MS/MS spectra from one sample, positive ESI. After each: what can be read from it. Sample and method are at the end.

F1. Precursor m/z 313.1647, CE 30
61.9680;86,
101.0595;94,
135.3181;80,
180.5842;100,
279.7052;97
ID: Ion formula probably C16H25O6+. Another ion of the same compound would help confirm this. Some main peaks are unassigned, so the spectrum may be mixed. The spectrum may be mixed. Observed at 29.2 min.

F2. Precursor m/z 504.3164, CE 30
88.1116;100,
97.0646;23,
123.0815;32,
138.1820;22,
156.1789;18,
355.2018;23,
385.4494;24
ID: By mass alone: 97.0646 C6H9O+, 88.1116 C5H14N+. Observed at 29.2 min.

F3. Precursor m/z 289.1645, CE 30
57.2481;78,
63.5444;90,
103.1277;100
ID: Ion formula probably C14H25O6+. Another ion of the same compound would help confirm this. Some main peaks are unassigned, so the spectrum may be mixed. The spectrum may be mixed. Observed at 29.2 min.

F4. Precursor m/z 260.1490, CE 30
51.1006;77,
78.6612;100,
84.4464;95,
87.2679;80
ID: Composition C12H22NO5+; not identified further. This scan alone may not settle the call. Some main peaks are unassigned, so the spectrum may be mixed. Observed at 29.3 min.

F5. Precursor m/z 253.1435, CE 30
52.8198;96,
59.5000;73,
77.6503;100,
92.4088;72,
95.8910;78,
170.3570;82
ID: Ion formula probably C14H21O4+. Possibly formed in the source. Some main peaks are unassigned, so the spectrum may be mixed. The spectrum may be mixed. Observed at 29.3 min.

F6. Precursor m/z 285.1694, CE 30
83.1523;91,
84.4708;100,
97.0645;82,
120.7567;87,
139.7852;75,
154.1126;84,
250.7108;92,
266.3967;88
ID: Composition C15H25O5+; not identified further. Another ion of the same compound would help confirm this. Some main peaks are unassigned, so the spectrum may be mixed. Observed at 29.4 min.

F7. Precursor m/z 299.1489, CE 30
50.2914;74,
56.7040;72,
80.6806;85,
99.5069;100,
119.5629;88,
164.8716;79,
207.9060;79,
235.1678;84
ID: Ion formula probably C15H23O6+. Another ion of the same compound would help confirm this. Some main peaks are unassigned, so the spectrum may be mixed. The spectrum may be mixed. Observed at 29.4 min.

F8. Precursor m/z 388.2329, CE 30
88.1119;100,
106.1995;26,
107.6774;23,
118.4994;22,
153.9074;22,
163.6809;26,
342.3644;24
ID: Ion formula probably C19H34NO7+. This scan alone may not settle the call. Some main peaks are unassigned, so the spectrum may be mixed. The spectrum may be mixed. Observed at 29.4 min.

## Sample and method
Acquired on: Thermo Orbitrap ID-X Tribrid
Sample: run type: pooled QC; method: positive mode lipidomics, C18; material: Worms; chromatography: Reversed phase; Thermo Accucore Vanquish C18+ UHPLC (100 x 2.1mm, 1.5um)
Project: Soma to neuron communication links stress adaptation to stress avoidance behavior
